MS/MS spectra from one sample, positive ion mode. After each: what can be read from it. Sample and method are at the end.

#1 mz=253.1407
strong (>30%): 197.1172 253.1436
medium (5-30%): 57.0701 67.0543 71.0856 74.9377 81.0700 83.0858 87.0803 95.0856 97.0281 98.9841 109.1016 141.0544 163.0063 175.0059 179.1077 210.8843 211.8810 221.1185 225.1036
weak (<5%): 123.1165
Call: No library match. No formula scored well. By mass alone: 123.1165 C9H15+, 109.1016 C8H13+, 95.0856 C7H11+, 87.0803 C5H11O+, 83.0858 C6H11+, 81.0700 C6H9+, 71.0856 C5H11+, 67.0543 C5H7+, 57.0701 C4H9+. The spectrum may be mixed. RT = 1007 s Energy setting: 32.

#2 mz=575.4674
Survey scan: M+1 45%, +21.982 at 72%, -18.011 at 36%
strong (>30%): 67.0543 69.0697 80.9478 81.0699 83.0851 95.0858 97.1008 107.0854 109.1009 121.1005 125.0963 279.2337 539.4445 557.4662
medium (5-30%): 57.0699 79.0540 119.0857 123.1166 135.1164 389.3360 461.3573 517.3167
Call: Ion formula probably C36H63O5+. RT = 1008 s Energy setting: 32.
Assigned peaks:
57.0699 C4H9+
67.0543 C5H7+
69.0697 C5H9+
79.0540 C6H7+
81.0699 C6H9+
83.0851 C6H11+
95.0858 C7H11+
97.1008 C7H13+
107.0854 C8H11+
109.1009 C8H13+
119.0857 C9H11+
121.1005 C9H13+
123.1166 C9H15+
125.0963 C8H13O+
135.1164 C10H15+
539.4445 C36H59O3+

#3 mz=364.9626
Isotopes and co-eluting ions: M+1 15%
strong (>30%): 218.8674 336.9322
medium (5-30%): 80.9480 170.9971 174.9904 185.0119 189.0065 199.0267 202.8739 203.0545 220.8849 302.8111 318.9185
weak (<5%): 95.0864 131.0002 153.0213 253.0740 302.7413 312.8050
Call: Reads as inorganic or metal-containing ion. Estimated probability 0.80. RT = 1008 s Energy setting: 32.

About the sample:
Species: Homo sapiens
Mass spectrometer: Thermo Q Exactive HF-X Orbitrap
Material: NIST SRM 1950 blood plasma
Run type: standard
This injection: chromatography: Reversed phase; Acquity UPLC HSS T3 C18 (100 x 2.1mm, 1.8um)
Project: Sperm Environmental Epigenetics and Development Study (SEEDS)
